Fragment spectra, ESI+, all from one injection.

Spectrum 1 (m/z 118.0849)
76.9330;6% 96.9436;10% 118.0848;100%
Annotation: Best ion formula, uncertain: C5H12NO2+. Retention 646 s.

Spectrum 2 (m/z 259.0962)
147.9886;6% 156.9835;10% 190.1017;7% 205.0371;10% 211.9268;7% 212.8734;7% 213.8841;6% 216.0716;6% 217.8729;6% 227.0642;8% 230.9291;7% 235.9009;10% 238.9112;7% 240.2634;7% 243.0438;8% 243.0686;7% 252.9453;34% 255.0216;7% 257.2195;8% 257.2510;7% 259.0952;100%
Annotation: Best ion formula, uncertain: C15H15O4+. A better scan would help confirm this. Retention 648 s.

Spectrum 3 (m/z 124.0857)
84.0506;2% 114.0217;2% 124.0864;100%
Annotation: Best ion formula, uncertain: C6H10N3+. A better scan would help confirm this. Retention 651 s.

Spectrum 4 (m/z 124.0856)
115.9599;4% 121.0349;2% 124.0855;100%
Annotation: Best ion formula, uncertain: C6H10N3+. A better scan would help confirm this. Retention 654 s.

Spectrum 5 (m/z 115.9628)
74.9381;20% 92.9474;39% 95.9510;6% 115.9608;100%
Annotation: Likely inorganic or metal-containing ion. A better scan would help confirm this. Retention 659 s.

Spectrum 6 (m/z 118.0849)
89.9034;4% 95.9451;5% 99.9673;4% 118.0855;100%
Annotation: Likely inorganic or metal-containing ion. A better scan would help confirm this. Retention 664 s.

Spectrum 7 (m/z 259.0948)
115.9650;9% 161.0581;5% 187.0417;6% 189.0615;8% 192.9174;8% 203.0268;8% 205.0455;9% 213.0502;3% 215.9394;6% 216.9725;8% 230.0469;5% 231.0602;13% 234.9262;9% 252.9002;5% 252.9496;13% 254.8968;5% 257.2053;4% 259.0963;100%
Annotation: Composition C15H15O4+; not identified further. A better scan would help confirm this. Retention 668 s.

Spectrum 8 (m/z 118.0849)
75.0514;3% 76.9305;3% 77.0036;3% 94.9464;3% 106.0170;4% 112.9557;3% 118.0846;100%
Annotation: Likely inorganic or metal-containing ion. A better scan would help confirm this. Retention 671 s.

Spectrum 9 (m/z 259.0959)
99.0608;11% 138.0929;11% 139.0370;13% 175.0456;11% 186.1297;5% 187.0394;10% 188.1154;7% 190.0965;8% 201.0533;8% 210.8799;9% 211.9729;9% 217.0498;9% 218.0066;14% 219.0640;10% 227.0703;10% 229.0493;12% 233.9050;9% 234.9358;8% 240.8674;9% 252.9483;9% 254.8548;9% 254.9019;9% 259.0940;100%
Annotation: Composition C15H15O4+; not identified further. A better scan would help confirm this. Retention 675 s.

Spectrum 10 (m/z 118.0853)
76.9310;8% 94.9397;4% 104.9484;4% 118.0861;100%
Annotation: Composition C5H12NO2+; not identified further. A better scan would help confirm this. Retention 677 s.

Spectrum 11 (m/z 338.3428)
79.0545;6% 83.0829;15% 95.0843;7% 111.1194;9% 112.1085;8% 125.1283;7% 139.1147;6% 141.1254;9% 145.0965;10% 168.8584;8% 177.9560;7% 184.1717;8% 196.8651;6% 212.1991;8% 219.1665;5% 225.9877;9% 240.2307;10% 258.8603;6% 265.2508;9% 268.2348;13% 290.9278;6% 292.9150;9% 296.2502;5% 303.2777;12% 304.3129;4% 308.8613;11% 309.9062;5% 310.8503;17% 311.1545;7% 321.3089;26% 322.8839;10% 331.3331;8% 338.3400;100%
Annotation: Composition C22H44NO+; not identified further. A better scan would help confirm this. Retention 681 s.

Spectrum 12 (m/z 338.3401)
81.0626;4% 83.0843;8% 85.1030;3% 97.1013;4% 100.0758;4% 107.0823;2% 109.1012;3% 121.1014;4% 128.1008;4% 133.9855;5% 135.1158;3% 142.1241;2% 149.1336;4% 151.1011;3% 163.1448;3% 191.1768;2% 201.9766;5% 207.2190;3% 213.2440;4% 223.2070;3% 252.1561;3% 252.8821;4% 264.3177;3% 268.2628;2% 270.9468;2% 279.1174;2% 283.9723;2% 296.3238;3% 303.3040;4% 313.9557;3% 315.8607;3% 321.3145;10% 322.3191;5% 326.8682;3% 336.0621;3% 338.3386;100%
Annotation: Likely the lipid FA 22:1 amide (C22H43NO, [M+H]+). Retention 682 s.

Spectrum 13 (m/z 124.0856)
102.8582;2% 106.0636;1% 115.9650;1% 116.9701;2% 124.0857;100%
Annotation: Likely inorganic or metal-containing ion. A better scan would help confirm this. Retention 685 s.

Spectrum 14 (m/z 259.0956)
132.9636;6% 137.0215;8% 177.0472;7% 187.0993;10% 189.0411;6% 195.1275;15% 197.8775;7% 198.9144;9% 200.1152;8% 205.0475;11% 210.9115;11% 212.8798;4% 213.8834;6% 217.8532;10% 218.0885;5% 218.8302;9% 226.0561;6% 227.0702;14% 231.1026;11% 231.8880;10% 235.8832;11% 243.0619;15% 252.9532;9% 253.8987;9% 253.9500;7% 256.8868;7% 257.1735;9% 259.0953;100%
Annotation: Composition C15H15O4+; not identified further. A better scan would help confirm this. Retention 697 s.

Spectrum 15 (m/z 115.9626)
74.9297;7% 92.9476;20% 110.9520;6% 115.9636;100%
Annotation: Likely inorganic or metal-containing ion. A better scan would help confirm this. Retention 699 s.

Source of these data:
Organism: Citrus sinensis
Acquired on: maXis 4G
Preparation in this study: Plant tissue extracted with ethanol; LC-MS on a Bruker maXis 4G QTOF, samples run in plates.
Run details: hlb disease rating: 3; material: Leaf; strain: Parson Brown; health: Sick; genotype: rootstock: Sour Orange
Project: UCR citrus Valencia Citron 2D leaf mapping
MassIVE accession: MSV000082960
